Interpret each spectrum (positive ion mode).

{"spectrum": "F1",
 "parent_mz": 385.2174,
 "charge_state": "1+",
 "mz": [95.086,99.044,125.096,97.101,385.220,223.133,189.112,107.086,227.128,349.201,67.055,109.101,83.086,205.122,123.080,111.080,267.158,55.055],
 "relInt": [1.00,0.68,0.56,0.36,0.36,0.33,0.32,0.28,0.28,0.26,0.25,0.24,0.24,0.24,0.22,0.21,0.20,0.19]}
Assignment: Ion formula probably C18H34NaO7+. This ion alone may not settle the call. (p = 0.56). RT = 3.1 min.
Annotated peaks: 55.055 C4H7+; 67.055 C5H7+; 83.086 C6H11+; 95.086 C7H11+; 97.101 C7H13+; 99.044 C5H7O2+; 107.086 C8H11+; 109.101 C8H13+; 111.080 C7H11O+; 189.112 C9H17O4+; 205.122 C13H17O2+; 227.128 C12H19O4+; 385.220 precursor

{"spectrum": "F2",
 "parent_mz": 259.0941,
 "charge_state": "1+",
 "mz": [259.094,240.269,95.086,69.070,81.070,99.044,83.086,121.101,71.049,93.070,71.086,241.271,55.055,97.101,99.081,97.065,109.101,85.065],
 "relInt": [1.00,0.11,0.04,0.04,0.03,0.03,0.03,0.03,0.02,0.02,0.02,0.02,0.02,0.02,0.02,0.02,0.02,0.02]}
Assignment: Likely formula C13H16O4 ([M+Na]+, ion C13H16NaO4+). (p = 0.83). RT = 3.1 min.
Annotated peaks: 55.055 C4H7+; 69.070 C5H9+; 71.049 C4H7O+; 71.086 C5H11+; 81.070 C6H9+; 83.086 C6H11+; 85.065 C5H9O+; 93.070 C7H9+; 95.086 C7H11+; 97.065 C6H9O+; 97.101 C7H13+; 99.044 C5H7O2+; 99.081 C6H11O+; 109.101 C8H13+; 121.101 C9H13+; 259.094 precursor

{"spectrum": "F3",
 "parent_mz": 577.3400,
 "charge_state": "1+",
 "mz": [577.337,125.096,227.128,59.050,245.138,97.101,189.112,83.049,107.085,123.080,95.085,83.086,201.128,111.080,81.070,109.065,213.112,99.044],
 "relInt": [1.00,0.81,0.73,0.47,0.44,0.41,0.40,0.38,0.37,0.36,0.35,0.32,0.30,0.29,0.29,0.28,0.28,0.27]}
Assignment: Ion formula C32H49O9+; adduct and structure open. A better scan would help confirm this. (p = 0.92). RT = 3.1 min.
Annotated peaks: 59.050 C3H7O+; 81.070 C6H9+; 83.049 C5H7O+; 83.086 C6H11+; 95.085 C7H11+; 97.101 C7H13+; 99.044 C5H7O2+; 107.085 C8H11+; 109.065 C7H9O+; 111.080 C7H11O+; 189.112 C9H17O4+; 201.128 C14H17O+; 213.112 C11H17O4+; 227.128 C12H19O4+; 245.138 C12H21O5+; 577.337 precursor

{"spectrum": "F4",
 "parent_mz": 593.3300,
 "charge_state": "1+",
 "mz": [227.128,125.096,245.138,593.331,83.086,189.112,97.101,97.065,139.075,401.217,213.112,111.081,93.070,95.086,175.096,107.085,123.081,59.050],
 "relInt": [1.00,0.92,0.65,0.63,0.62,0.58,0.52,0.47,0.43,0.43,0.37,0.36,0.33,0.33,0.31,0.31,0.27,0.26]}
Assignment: Likely formula C30H50O10 ([M+Na]+, ion C30H50NaO10+). This ion alone may not settle the call. (p = 0.76). RT = 3.2 min.
Annotated peaks: 59.050 C3H7O+; 83.086 C6H11+; 93.070 C7H9+; 95.086 C7H11+; 97.065 C6H9O+; 97.101 C7H13+; 107.085 C8H11+; 111.081 C7H11O+; 139.075 C8H11O2+; 175.096 C8H15O4+; 189.112 C9H17O4+; 213.112 C11H17O4+; 227.128 C12H19O4+; 245.138 C12H21O5+; 593.331 precursor

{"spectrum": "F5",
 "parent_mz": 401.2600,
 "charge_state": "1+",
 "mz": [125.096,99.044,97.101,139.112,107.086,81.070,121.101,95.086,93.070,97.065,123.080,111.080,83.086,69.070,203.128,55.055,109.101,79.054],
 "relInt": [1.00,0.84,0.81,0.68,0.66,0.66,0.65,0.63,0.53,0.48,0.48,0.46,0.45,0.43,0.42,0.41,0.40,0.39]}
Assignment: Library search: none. No confident formula. Fragments with one fitting formula: 121.101 C9H13+, 109.101 C8H13+, 107.086 C8H11+, 97.101 C7H13+, 95.086 C7H11+, 93.070 C7H9+, 83.086 C6H11+, 81.070 C6H9+, 79.054 C6H7+, 69.070 C5H9+, 55.055 C4H7+. RT = 3.2 min

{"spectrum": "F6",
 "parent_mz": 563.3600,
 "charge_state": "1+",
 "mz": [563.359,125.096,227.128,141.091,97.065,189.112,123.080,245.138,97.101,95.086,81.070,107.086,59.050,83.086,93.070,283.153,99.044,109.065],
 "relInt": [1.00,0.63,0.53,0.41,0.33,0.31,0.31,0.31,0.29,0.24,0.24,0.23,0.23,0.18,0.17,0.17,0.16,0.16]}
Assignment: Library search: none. Ranked ion formulas (unconfirmed): C32H51O8+ 0.20. Fragments with one fitting formula: 107.086 C8H11+, 97.101 C7H13+, 95.086 C7H11+, 93.070 C7H9+, 83.086 C6H11+, 81.070 C6H9+, 59.050 C3H7O+. RT = 3.2 min

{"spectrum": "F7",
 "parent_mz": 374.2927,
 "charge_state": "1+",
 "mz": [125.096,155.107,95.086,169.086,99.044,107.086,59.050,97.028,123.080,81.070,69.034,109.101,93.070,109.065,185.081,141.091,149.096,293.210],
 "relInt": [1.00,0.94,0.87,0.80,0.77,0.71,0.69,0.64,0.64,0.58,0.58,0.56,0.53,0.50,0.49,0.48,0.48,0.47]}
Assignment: Ion formula probably C20H40NO5+. (p = 0.56). RT = 3.2 min.
Annotated peaks: 59.050 C3H7O+; 69.034 C4H5O+; 81.070 C6H9+; 93.070 C7H9+; 95.086 C7H11+; 97.028 C5H5O2+; 99.044 C5H7O2+; 107.086 C8H11+; 109.065 C7H9O+; 109.101 C8H13+; 141.091 C8H13O2+; 149.096 C10H13O+; 155.107 C9H15O2+; 169.086 C9H13O3+; 185.081 C9H13O4+; 293.210 C18H29O3+

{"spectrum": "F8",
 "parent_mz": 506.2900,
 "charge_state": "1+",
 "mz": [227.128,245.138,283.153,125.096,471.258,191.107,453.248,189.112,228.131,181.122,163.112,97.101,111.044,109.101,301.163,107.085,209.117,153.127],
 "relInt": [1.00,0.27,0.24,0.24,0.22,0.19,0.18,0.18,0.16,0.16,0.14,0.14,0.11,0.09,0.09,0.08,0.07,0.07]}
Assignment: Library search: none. No confident formula. Fragments with one fitting formula: 109.101 C8H13+, 107.085 C8H11+, 97.101 C7H13+. RT = 3.2 min

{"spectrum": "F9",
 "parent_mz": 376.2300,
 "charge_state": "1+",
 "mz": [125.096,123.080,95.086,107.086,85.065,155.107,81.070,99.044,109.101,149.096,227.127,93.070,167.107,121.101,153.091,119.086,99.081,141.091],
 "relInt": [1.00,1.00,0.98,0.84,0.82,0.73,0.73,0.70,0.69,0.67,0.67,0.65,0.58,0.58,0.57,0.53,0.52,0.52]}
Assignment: Ion formula probably C18H34NO7+. This ion alone may not settle the call. (p = 0.65). RT = 3.2 min.
Annotated peaks: 81.070 C6H9+; 85.065 C5H9O+; 93.070 C7H9+; 95.086 C7H11+; 99.044 C5H7O2+; 99.081 C6H11O+; 107.086 C8H11+; 109.101 C8H13+; 119.086 C9H11+; 121.101 C9H13+; 141.091 C8H13O2+; 149.096 C10H13O+; 153.091 C9H13O2+; 155.107 C9H15O2+; 167.107 C10H15O2+; 227.127 C12H19O4+

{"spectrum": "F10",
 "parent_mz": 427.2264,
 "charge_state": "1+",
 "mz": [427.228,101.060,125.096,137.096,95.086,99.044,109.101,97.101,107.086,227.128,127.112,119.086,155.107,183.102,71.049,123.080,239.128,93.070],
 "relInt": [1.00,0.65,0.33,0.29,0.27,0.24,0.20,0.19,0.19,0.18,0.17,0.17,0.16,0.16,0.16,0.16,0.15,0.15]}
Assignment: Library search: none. Ranked ion formulas (unconfirmed): C21H35N2O5S+ 0.18. Fragments with one fitting formula: 119.086 C9H11+, 109.101 C8H13+, 107.086 C8H11+, 97.101 C7H13+, 95.086 C7H11+, 93.070 C7H9+. RT = 3.2 min

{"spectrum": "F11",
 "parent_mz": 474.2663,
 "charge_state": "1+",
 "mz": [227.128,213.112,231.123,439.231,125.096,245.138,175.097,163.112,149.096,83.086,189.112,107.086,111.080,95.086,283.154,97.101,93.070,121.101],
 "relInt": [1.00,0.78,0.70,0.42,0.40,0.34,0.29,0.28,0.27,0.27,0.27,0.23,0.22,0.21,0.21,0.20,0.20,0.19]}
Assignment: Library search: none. Ranked ion formulas (unconfirmed): C23H40NO9+ 0.15. Losses from the precursor: H2O + NH3 to 439.231. Fragments with one fitting formula: 121.101 C9H13+, 107.086 C8H11+, 97.101 C7H13+, 95.086 C7H11+, 93.070 C7H9+, 83.086 C6H11+. RT = 3.2 min

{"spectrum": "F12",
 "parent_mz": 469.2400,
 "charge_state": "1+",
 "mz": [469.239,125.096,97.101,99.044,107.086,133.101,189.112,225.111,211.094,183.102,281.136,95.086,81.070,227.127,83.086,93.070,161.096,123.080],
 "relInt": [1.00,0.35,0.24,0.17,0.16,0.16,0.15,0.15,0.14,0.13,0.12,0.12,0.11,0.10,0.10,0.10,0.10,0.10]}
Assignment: Ion formula probably C22H38NaO9+. (p = 0.65). RT = 3.2 min.
Annotated peaks: 81.070 C6H9+; 83.086 C6H11+; 93.070 C7H9+; 95.086 C7H11+; 97.101 C7H13+; 99.044 C5H7O2+; 107.086 C8H11+; 133.101 C10H13+; 161.096 C11H13O+; 183.102 C10H15O3+; 189.112 C9H17O4+; 211.094 C9H16NaO4+; 227.127 C12H19O4+; 281.136 C13H22NaO5+; 469.239 precursor

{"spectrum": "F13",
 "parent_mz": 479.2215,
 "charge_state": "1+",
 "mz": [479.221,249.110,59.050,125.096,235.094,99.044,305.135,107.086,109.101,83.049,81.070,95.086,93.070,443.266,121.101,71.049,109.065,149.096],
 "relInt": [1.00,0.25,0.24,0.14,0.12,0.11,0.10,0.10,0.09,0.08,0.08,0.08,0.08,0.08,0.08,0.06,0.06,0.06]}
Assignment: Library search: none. Ranked ion formulas (unconfirmed): C20H35N2O11+ 0.12. Fragments with one fitting formula: 121.101 C9H13+, 109.101 C8H13+, 107.086 C8H11+, 95.086 C7H11+, 93.070 C7H9+, 81.070 C6H9+, 59.050 C3H7O+. RT = 3.2 min

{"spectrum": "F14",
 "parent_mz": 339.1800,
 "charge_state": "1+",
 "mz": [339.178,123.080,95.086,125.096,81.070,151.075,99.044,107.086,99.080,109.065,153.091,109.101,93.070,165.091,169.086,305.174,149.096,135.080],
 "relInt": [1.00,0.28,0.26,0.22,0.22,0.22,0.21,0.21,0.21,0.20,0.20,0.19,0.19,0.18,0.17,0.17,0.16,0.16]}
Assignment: Ion formula probably C16H28NaO6+. This ion alone may not settle the call. (p = 0.72). RT = 3.2 min.
Annotated peaks: 81.070 C6H9+; 93.070 C7H9+; 95.086 C7H11+; 99.044 C5H7O2+; 99.080 C6H11O+; 107.086 C8H11+; 109.065 C7H9O+; 109.101 C8H13+; 135.080 C9H11O+; 149.096 C10H13O+; 151.075 C9H11O2+; 153.091 C9H13O2+; 165.091 C10H13O2+; 169.086 C9H13O3+; 339.178 precursor

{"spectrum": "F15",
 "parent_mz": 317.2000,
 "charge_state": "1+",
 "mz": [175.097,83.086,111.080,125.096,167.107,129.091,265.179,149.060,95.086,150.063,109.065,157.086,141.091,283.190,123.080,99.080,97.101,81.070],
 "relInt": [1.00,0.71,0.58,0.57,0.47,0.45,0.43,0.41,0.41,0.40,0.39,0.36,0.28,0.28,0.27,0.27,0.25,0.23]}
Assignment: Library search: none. No confident formula. Fragments with one fitting formula: 97.101 C7H13+, 95.086 C7H11+, 83.086 C6H11+, 81.070 C6H9+. RT = 3.2 min

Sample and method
Organism or sample type: Homo sapiens
Mass spectrometer: Q Exactive
Method: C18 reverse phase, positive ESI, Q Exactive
Extract: ethanol-water (9:1)
Time: day 6
Material: arm skin swab
